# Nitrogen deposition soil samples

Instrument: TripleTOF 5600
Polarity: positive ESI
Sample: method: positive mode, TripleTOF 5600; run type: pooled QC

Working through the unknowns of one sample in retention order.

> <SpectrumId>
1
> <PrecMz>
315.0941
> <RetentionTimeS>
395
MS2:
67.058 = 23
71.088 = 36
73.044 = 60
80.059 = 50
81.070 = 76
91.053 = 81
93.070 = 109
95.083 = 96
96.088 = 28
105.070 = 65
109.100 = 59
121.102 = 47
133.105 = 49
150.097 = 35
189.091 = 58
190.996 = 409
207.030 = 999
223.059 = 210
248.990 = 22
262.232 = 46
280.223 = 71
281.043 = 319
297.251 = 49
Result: Likely siloxane background ion. (p = 0.95)

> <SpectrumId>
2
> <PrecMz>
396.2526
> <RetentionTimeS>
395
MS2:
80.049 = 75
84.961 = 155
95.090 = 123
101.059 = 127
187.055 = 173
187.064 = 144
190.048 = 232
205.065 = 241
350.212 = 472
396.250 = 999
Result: Mass differences fit C2H6O to 350.212. Small ions: 80.049 C5H6N+.

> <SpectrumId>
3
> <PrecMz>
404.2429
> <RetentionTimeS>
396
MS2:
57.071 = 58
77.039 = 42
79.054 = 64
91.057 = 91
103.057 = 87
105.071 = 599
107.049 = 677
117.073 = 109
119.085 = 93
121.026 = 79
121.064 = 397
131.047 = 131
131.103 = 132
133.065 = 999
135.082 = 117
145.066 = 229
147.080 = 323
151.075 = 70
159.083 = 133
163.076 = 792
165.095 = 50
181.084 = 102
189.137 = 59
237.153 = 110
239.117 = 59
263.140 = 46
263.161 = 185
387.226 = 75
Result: Ion C23H34NO5+, likely [M+H]+ of C23H33NO5; structure open. (p = 0.87).
Peaks: m/z 57.071 C4H9+ | m/z 77.039 C6H5+ | m/z 79.054 C6H7+ | m/z 105.071 C8H9+ | m/z 107.049 C7H7O+ | m/z 119.085 C9H11+ | m/z 121.064 C8H9O+ | m/z 133.065 C9H9O+ | m/z 145.066 C10H9O+ | m/z 147.080 C10H11O+ | m/z 151.075 C9H11O2+ | m/z 163.076 C10H11O2+ | m/z 237.153 C17H19N+•

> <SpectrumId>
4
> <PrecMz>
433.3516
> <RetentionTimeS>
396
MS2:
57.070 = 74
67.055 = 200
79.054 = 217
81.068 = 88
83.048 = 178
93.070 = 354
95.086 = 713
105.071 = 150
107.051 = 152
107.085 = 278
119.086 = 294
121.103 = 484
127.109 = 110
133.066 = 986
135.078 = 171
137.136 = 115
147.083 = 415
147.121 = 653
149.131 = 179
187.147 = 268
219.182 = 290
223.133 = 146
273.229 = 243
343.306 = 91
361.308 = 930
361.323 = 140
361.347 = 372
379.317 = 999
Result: Best ion formula, uncertain: C24H49O6+.

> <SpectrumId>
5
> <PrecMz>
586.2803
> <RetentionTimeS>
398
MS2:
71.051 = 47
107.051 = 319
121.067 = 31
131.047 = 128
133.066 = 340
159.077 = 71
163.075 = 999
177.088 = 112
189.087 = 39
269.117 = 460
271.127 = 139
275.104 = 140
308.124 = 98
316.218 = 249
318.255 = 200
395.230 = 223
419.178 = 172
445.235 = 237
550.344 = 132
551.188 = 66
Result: Best ion formula, uncertain: C35H40NO7+. (p = 0.79).
Peaks: m/z 107.051 C7H7O+ | m/z 133.066 C9H9O+ | m/z 163.075 C10H11O2+ | m/z 269.117 C17H17O3+ | m/z 316.218 C24H28+• | m/z 395.230 C21H33NO6+• | m/z 445.235 C29H33O4+ (C6H7NO3 lost)

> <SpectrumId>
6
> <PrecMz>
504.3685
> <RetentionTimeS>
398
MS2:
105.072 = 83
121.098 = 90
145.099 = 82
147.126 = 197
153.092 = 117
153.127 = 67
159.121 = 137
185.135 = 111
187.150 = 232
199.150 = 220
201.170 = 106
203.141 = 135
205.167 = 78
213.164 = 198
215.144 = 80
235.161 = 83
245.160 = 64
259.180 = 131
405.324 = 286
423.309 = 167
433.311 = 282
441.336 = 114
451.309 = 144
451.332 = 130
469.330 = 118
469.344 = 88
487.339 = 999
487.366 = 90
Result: Best ion formula, uncertain: C30H50NO5+. (p = 0.84).
Peaks: m/z 153.092 C9H13O2+ | m/z 153.127 C10H17O+ | m/z 199.150 C15H19+ | m/z 213.164 C16H21+ | m/z 215.144 C15H19O+ | m/z 405.324 C25H43NO3+• | m/z 423.309 C25H43O5+ (C5H7N lost) | m/z 433.311 C30H41O2+ (H9NO3 lost) | m/z 441.336 C29H45O3+ (CH5NO2 lost) | m/z 451.332 C26H45NO5+• | m/z 469.330 C30H45O4+ (H2O + NH3 lost) | m/z 487.339 C30H47O5+ (NH3 lost)

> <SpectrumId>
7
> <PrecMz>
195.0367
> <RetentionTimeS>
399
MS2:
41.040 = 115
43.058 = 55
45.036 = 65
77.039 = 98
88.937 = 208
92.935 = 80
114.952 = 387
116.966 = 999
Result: Likely inorganic or metal-containing ion. (p = 0.80)

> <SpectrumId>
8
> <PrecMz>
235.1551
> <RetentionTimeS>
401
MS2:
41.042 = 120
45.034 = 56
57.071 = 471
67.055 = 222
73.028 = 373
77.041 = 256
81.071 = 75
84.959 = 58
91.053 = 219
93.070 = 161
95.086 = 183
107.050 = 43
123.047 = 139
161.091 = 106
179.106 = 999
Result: Best ion formula, uncertain: C11H23O5+. The call may need more than this one scan.

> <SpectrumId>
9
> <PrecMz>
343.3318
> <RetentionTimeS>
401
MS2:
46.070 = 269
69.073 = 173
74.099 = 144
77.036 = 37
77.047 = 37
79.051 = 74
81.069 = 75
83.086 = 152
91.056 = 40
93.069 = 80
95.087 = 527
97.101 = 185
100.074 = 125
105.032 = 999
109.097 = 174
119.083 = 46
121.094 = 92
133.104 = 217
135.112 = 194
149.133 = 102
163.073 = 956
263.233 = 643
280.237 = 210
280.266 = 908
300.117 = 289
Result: Small ions: 135.112 C5H15N2O2+, 97.101 C7H13+, 95.087 C7H11+, 83.086 C6H11+, 81.069 C6H9+.

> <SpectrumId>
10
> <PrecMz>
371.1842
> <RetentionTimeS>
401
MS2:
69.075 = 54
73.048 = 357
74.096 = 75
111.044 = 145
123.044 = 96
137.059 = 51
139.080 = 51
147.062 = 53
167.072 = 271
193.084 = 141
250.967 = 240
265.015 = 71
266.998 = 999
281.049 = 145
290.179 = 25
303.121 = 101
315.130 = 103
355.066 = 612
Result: Mass differences fit C5H8 to 303.121. Small ions: 74.096 C4H12N+.

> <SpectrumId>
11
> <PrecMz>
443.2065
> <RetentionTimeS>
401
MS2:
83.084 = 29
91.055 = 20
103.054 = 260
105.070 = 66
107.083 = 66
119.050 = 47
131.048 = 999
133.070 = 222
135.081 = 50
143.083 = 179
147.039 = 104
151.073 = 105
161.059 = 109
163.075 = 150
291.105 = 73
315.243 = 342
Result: Best ion formula, uncertain: C25H31O7+. This ion alone may not settle the call.

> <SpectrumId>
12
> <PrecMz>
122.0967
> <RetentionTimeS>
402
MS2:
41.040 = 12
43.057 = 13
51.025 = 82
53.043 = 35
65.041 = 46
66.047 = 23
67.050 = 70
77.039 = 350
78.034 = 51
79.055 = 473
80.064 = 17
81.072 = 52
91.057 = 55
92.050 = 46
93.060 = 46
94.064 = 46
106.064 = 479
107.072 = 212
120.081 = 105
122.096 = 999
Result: Best ion formula, uncertain: C8H12N+. The call may need more than this one scan. (p = 0.69).
Peaks: m/z 77.039 C6H5+ (C2H7N lost) | m/z 78.034 C5H4N+ (C3H8 lost) | m/z 79.055 C6H7+ (C2H5N lost) | m/z 92.050 C6H6N+ (C2H6 lost) | m/z 107.072 C7H9N+• | m/z 122.096 C8H12N+ (precursor)
Structure candidates for C8H11N [M+H]+, most likely first: 2,4,6-Trimethylpyridine, Cc1cc(C)nc(C)c1 (0.18) | 2,3,6-trimethylpyridine, Cc1ccc(C)c(C)n1 (0.04) | 2,3,5-Trimethylpyridine, Cc1cnc(C)c(C)c1 (0.03) | something else (0.75)

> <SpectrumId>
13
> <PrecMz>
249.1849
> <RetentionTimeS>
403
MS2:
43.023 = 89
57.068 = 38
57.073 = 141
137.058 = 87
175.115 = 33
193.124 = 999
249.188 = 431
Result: Ion formula C16H25O2+; adduct and structure open. A better scan would help confirm this. Some main peaks are unassigned, so the spectrum may be mixed.

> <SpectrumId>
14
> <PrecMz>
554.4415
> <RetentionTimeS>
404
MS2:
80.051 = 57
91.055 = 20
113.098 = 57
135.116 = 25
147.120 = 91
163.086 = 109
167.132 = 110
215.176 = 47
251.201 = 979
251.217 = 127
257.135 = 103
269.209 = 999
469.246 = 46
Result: Best ion formula, uncertain: C32H60NO6+. This ion alone may not settle the call.

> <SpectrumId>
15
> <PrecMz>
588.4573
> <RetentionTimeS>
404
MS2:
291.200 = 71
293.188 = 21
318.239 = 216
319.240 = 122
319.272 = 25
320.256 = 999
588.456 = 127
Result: Best ion formula, uncertain: C34H63NNaO5+. This ion alone may not settle the call. (p = 0.83).
Peaks: m/z 318.239 C18H33NNaO2+ | m/z 320.256 C18H35NNaO2+ | m/z 588.456 C34H63NNaO5+ (precursor)

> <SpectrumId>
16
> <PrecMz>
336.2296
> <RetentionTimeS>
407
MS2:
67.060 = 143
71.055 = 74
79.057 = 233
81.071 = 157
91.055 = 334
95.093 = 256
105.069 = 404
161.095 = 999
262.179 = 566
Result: Formula candidates: C18H30N3O3+ (score 0.14, explains 67%). Small ions: 91.055 C7H7+, 81.071 C6H9+.

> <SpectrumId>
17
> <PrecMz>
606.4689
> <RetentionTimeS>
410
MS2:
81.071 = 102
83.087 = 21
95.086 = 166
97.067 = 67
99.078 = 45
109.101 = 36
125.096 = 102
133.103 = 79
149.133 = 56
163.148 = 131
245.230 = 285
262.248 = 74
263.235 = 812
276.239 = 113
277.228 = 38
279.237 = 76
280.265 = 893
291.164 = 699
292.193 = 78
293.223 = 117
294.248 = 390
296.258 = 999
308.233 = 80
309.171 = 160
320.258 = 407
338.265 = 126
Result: Small ions: 149.133 C11H17+, 95.086 C7H11+, 81.071 C6H9+.

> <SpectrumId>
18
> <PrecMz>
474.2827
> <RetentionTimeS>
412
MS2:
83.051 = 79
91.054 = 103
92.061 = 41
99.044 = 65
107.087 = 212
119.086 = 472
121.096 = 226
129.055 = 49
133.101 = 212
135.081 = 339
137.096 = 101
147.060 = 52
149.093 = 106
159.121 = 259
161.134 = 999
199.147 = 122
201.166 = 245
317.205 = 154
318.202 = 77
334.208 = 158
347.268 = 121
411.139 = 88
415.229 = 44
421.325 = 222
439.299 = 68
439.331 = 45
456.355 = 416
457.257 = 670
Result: Mass differences fit NH3 to 457.257. Small ions: 121.096 C4H13N2O2+, 119.086 C9H11+, 107.087 C8H11+, 91.054 C7H7+.

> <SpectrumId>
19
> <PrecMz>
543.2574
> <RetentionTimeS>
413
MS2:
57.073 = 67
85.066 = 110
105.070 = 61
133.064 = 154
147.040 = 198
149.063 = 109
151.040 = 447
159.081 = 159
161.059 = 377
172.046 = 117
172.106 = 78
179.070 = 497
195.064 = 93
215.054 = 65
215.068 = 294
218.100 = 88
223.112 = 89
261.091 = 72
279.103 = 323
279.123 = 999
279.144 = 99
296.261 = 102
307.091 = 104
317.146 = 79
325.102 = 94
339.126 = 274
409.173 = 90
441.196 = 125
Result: Small ions: 105.070 C8H9+, 85.066 C5H9O+.
